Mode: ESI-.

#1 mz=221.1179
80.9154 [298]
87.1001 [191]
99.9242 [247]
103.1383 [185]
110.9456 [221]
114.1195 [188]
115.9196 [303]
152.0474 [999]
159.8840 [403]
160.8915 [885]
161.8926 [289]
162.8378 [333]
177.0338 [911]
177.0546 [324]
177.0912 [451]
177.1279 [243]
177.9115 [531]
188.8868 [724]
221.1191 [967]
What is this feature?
Tentative composition C13H17O3-. The spectrum may be mixed. Elutes at 17.7 min. Energy setting: 25.

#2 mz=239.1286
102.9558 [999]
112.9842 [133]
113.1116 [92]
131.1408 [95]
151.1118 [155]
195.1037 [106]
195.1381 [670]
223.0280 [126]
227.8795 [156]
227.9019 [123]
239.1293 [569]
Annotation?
Tentative composition C13H19O4-. Another ion of the same compound would help confirm this. The spectrum may be mixed. Elutes at 17.7 min. Energy setting: 25.

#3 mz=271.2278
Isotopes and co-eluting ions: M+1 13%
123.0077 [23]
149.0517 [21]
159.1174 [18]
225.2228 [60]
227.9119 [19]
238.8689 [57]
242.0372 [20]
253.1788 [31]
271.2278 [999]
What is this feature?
Ion formula C16H31O3-; adduct and structure open. A better scan would help confirm this. Elutes at 17.7 min. Energy setting: 25.

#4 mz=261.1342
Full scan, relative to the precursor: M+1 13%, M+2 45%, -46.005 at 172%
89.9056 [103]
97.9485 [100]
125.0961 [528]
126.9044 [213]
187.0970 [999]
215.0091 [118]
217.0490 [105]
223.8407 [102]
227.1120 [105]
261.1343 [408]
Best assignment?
Ion formula C12H21O6-; adduct and structure open. A better scan would help confirm this. Elutes at 17.7 min. Energy setting: 25.

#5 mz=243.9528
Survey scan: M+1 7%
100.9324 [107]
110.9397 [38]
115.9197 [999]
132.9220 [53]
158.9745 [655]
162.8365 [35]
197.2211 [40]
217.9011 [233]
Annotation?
Likely inorganic or metal-containing ion. Confidence 0.80. Elutes at 17.7 min. Energy setting: 25.

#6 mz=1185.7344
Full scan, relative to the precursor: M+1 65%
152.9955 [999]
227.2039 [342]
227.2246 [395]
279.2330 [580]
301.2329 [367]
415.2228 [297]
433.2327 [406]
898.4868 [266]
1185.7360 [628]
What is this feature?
Tentative composition C63H111O16P2-. A better scan would help confirm this. Elutes at 17.7 min. Energy setting: 25.

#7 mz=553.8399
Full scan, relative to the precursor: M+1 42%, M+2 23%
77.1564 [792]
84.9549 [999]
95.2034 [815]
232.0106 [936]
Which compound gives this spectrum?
Likely inorganic or metal-containing ion. A better scan would help confirm this. Confidence 0.78. Elutes at 17.7 min. Energy setting: 25.

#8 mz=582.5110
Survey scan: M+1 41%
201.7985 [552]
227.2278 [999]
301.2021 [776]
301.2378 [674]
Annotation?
Ion formula C35H68NO5-; adduct and structure open. Some main peaks are unassigned, so the spectrum may be mixed. Elutes at 17.8 min. Energy setting: 25.

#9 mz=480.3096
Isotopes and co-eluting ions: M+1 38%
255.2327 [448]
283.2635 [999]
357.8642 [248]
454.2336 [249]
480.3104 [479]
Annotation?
Tentatively the lipid LPE 18:0 (C23H48NO7P, [M-H]-). Confidence 0.58. Elutes at 17.8 min. Energy setting: 25.
Annotated peaks: 255.2327 C16H31O2-; 283.2635 C18H35O2- (loss of C5H12NO5P); 480.3104 precursor

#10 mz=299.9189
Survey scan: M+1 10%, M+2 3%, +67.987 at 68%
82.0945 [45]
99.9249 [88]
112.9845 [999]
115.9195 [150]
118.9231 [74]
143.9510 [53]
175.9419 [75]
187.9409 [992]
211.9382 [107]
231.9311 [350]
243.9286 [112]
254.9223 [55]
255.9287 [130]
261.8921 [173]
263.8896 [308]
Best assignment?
Likely inorganic or metal-containing ion. Confidence 0.80. Elutes at 17.8 min. Energy setting: 25.

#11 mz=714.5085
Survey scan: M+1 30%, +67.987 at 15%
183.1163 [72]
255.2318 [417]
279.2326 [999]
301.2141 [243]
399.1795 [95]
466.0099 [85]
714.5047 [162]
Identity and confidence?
C39H73NO8P-; most likely C39H74NO8P as [M-H]-. No structure assigned. Likely class: Glycerophospholipids. Confidence 0.98. Elutes at 17.9 min. Energy setting: 25.
Annotated peaks: 183.1163 C7H20O3P-; 255.2318 C16H31O2-; 279.2326 C18H31O2-; 714.5047 precursor

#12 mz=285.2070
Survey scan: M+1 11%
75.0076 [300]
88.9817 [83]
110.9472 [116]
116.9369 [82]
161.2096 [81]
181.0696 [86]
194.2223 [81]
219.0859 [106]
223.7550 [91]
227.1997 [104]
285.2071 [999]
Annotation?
Tentative composition C16H29O4-. A better scan would help confirm this. Elutes at 17.9 min. Energy setting: 25.

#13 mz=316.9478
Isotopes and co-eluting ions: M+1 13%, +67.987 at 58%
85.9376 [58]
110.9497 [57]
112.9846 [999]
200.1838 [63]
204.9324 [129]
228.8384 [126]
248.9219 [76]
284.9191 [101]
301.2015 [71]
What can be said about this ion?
Likely inorganic or metal-containing ion. Confidence 0.65. Elutes at 17.9 min. Energy setting: 25.

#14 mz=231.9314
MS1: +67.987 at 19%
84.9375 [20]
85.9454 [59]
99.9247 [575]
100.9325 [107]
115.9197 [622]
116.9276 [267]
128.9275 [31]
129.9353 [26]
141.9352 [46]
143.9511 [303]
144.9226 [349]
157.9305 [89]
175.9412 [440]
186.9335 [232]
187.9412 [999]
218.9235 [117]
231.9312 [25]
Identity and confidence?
Likely inorganic or metal-containing ion. Confidence 0.80. Elutes at 17.9 min. Energy setting: 25.

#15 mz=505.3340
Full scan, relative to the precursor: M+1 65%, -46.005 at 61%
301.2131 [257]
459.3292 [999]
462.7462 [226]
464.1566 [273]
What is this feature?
Tentative composition C33H45O4-. A better scan would help confirm this. Elutes at 18.0 min. Energy setting: 25.

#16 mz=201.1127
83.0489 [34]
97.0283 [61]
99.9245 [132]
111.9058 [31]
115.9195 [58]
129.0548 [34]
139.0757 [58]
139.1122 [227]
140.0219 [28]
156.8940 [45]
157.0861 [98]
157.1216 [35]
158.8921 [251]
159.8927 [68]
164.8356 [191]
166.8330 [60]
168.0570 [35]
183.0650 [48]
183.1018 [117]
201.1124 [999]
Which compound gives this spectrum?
Ion formula C10H17O4-; adduct and structure open. The spectrum may be mixed. Elutes at 18.0 min. Energy setting: 25.

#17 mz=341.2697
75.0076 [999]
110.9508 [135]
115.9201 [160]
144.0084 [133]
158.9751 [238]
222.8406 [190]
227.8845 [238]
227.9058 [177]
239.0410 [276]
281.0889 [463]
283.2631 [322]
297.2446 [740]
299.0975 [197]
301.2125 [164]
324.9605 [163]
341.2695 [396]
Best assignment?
Tentative composition C20H37O4-. Another ion of the same compound would help confirm this. The spectrum may be mixed. Elutes at 18.1 min. Energy setting: 25.

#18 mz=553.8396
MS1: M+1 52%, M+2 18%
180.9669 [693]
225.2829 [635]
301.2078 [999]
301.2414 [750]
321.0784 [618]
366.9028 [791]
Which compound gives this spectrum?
Likely inorganic or metal-containing ion. A better scan would help confirm this. Confidence 0.78. Elutes at 18.1 min. Energy setting: 25.

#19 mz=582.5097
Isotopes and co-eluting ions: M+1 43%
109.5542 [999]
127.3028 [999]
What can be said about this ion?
Tentative composition C35H68NO5-. A better scan would help confirm this. Some main peaks are unassigned, so the spectrum may be mixed. Elutes at 18.1 min. Energy setting: 25.

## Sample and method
Source: Mus musculus
MS platform: Thermo Q Exactive Plus Orbitrap
Run details: genotype: wild type; method: negative mode, reversed phase C18; material: liver; treatment: 24 h fasting, no NAC; chromatography: Reversed phase; ACQUITY UPLC CSH C18 (100 x 2.1mm,1.7um)
Study: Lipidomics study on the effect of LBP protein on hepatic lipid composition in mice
